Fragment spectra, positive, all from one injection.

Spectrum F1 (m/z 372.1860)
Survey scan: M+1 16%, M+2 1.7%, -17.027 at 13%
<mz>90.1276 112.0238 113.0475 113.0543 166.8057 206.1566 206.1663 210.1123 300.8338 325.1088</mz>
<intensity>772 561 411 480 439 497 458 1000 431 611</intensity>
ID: Composition C14H30NO10+; not identified further. A better scan would help confirm this. Some main peaks are unassigned, so the spectrum may be mixed. Retention 28.1 min. Energy setting: 35.

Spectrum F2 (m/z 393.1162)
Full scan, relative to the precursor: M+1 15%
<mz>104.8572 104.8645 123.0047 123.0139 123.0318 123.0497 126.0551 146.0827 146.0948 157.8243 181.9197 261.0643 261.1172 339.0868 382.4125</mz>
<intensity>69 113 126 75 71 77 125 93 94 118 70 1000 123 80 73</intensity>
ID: Composition C14H26KO10+; not identified further. This ion alone may not settle the call. Some main peaks are unassigned, so the spectrum may be mixed. Retention 28.2 min. Energy setting: 35.

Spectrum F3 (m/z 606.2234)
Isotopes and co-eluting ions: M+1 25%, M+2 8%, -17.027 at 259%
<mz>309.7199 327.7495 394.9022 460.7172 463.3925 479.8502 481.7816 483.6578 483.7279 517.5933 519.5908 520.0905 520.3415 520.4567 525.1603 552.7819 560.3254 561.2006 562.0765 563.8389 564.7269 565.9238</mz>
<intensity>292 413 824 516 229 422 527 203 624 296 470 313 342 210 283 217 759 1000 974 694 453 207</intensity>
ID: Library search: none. No formula scored well. Losses from the precursor: CH3NO to 561.2006. Retention 28.9 min. Energy setting: 35.

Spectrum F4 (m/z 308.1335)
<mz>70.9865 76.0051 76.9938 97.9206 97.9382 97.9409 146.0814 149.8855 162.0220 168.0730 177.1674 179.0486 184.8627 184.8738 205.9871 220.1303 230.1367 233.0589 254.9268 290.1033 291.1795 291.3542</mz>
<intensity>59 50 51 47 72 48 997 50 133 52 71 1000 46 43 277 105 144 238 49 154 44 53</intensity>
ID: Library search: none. No formula scored well. Losses from the precursor: C6H10O5 to 146.0814. Retention 29.5 min. Energy setting: 35.

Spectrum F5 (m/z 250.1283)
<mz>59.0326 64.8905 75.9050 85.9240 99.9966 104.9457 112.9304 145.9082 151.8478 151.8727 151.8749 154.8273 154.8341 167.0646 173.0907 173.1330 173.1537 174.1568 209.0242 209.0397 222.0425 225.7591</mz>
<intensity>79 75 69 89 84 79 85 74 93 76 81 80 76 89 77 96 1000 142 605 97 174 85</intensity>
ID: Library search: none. No formula scored well. Retention 30.2 min. Energy setting: 35.

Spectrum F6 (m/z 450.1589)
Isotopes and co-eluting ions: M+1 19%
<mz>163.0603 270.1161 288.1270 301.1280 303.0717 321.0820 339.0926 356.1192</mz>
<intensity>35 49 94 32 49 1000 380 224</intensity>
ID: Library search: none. No formula scored well. Retention 30.4 min. Energy setting: 35.

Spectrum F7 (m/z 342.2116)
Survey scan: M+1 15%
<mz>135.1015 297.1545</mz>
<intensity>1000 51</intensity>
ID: Tentative composition C14H32NO8+. Retention 30.6 min. Energy setting: 35.
Peak formulas, by exact mass: 135.1015 C6H15O3+; 297.1545 C12H25O8+ (C2H7N lost)

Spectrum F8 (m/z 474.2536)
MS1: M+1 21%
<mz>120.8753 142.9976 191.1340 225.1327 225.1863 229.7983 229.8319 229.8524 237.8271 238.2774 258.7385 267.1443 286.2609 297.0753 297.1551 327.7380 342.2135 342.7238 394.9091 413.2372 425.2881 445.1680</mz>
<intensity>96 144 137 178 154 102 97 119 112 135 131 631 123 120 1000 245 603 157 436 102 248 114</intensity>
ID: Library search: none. Formula candidates: C19H40NO12+ 0.30. Retention 31.2 min. Energy setting: 35.

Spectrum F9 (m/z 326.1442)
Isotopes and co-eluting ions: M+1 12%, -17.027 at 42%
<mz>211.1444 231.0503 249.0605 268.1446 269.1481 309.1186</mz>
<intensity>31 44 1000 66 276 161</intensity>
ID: Tentative composition C12H24NO9+. Retention 31.5 min. Energy setting: 35.
Peak formulas, by exact mass: 231.0503 C9H11O7+ (C3H13NO2 lost); 249.0605 C9H13O8+ (C3H11NO lost); 309.1186 C12H21O9+ (NH3 lost)

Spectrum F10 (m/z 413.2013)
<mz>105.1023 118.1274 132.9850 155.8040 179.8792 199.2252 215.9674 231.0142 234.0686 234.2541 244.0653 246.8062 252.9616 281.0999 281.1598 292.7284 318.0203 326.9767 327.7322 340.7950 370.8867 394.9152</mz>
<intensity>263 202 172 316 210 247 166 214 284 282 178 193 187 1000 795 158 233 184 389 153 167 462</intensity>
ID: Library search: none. No formula scored well. Losses from the precursor: C5H8O4 to 281.1598. Retention 31.5 min. Energy setting: 35.

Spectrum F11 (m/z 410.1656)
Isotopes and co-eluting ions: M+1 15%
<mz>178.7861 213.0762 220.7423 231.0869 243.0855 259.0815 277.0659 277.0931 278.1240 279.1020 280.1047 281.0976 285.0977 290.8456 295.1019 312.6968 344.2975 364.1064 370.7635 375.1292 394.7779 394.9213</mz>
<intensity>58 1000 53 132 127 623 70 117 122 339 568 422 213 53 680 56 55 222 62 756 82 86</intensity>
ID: Tentative composition C16H28NO11+. Retention 31.6 min. Energy setting: 35.
Peak formulas, by exact mass: 213.0762 C10H13O5+ (C6H15NO6 lost); 231.0869 C10H15O6+ (C6H13NO5 lost); 243.0855 C11H15O6+ (C5H13NO5 lost); 259.0815 C11H15O7+ (C5H13NO4 lost); 277.0931 C11H17O8+ (C5H11NO3 lost); 278.1240 C11H20NO7+ (C5H8O4 lost); 285.0977 C13H17O7+ (C3H11NO4 lost); 295.1019 C11H19O9+ (C5H9NO2 lost); 375.1292 C16H23O10+ (H2O + NH3 lost)

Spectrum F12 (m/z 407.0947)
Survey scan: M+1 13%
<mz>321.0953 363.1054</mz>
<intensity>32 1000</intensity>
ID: Tentative composition C17H20NaO10+. Retention 31.9 min. Energy setting: 35.
Peak formulas, by exact mass: 363.1054 C16H20NaO8+ (CO2 lost)

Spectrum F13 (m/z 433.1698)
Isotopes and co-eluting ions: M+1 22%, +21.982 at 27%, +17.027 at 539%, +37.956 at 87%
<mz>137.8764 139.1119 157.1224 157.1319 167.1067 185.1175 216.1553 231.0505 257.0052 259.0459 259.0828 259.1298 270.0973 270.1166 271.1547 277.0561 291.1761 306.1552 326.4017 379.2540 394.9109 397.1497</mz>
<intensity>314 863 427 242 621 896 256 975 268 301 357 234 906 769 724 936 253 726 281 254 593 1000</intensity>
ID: Tentative composition C19H29O11+. Retention 33.6 min. Energy setting: 35.

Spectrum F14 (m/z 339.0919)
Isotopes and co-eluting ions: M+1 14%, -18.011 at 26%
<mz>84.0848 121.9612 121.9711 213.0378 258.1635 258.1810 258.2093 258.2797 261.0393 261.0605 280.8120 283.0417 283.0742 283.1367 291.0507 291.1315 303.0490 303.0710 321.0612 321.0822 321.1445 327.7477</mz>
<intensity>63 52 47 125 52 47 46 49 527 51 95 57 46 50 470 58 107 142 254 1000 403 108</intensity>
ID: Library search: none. No formula scored well. Losses from the precursor: H2O to 321.0822, 2 H2O to 303.0710. Retention 34.0 min. Energy setting: 35.

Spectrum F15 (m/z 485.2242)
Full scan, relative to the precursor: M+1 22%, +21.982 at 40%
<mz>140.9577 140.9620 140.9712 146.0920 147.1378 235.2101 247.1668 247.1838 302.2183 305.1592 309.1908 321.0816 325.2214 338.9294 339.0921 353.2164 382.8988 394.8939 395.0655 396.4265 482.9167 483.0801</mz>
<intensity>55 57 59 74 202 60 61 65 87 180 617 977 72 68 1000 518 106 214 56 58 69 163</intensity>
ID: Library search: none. Formula candidates: C21H33N4O9+ 0.12. Retention 35.1 min. Energy setting: 35.

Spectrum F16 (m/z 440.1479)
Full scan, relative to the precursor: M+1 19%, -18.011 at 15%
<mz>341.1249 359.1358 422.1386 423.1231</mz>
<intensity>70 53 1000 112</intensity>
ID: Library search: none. Formula candidates: C19H26N3O7S+ 0.74; C15H32NNaO8PS+ 0.17. If right, neutral C19H25N3O7S, [M+H]+. If C19H26N3O7S+: peaks explained: 423.1231 C19H23N2O7S+, 422.1386 C19H24N3O6S+. Losses from the precursor: H2O to 422.1386. Retention 35.4 min. Energy setting: 35.

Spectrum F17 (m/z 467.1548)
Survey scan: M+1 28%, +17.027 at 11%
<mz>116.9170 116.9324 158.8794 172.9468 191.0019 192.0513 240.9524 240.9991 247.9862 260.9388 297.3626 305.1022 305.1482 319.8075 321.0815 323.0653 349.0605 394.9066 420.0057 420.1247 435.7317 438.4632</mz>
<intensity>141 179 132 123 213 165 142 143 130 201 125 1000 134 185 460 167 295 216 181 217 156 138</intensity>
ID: Tentative composition C22H27O11+. Some main peaks are unassigned, so the spectrum may be mixed. Retention 35.5 min. Energy setting: 35.

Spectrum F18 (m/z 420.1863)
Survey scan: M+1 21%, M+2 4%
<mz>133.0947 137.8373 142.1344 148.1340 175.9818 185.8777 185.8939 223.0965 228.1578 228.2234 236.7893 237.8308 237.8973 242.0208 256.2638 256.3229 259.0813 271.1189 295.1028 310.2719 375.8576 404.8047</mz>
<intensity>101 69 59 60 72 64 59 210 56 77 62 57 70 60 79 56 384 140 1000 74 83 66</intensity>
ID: Tentative composition C18H30NO10+. Retention 37.5 min. Energy setting: 35.
Peak formulas, by exact mass: 148.1340 C7H18NO2+; 175.9818 C4H2NO7+; 223.0965 C12H15O4+ (C6H15NO6 lost); 259.0813 C11H15O7+ (C7H15NO3 lost); 271.1189 C13H19O6+ (C5H11NO4 lost); 295.1028 C11H19O9+ (C7H11NO lost)

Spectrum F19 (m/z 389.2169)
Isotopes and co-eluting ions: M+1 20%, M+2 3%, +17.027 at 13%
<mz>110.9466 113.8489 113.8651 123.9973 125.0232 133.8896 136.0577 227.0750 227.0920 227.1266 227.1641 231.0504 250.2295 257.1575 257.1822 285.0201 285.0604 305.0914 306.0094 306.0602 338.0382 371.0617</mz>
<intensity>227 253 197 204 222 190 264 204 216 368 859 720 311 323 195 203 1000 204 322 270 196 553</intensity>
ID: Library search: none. No formula scored well. Losses from the precursor: C6H10O5 to 227.1641. Retention 39.6 min. Energy setting: 35.

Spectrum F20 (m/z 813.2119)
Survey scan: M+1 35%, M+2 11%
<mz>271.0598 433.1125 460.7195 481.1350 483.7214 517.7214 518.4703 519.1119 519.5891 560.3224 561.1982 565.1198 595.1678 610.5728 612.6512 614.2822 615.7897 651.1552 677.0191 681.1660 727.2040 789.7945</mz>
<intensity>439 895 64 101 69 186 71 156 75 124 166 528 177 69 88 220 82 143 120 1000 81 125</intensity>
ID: C35H41O22+; most likely C35H40O22 as [M+H]+. No structure assigned. A better scan would help confirm this. Retention 40.5 min. Energy setting: 35.
Peak formulas, by exact mass: 271.0598 C15H11O5+; 433.1125 C21H21O10+; 481.1350 C22H25O12+; 519.1119 C24H23O13+; 561.1982 C28H33O12+; 565.1198 C25H25O15+; 595.1678 C27H31O15+; 651.1552 C29H31O17+ (C6H10O5 lost); 681.1660 C30H33O18+ (C5H8O4 lost)

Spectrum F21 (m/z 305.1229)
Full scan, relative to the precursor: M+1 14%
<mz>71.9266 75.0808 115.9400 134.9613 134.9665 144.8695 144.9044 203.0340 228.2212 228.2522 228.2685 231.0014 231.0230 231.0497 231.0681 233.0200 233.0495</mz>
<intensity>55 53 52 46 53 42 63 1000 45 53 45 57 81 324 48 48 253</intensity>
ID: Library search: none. Formula candidates: C13H21O8+ 0.35. Retention 40.6 min. Energy setting: 35.

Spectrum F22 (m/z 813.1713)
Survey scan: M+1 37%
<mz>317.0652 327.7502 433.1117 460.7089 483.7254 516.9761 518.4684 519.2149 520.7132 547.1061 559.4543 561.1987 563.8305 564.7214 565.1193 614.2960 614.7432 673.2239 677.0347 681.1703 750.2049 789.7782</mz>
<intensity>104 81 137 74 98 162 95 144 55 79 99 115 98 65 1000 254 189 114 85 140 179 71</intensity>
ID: Tentative composition C34H37O23+. Retention 40.7 min. Energy setting: 35.
Peak formulas, by exact mass: 317.0652 C16H13O7+; 433.1117 C21H21O10+; 547.1061 C25H23O14+; 561.1987 C28H33O12+; 565.1193 C25H25O15+

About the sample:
Listed for the study as a whole: Petroselinum crispum, blank sample
Mass spectrometer: LTQ-FT (Thermo Fisher Scientific)
Run details: treatment: cultivation shelf grown; tissue: shoot; organism: Petroselinum crispum; cultivar: Paramount
Project: LC-MS analysis of parsley
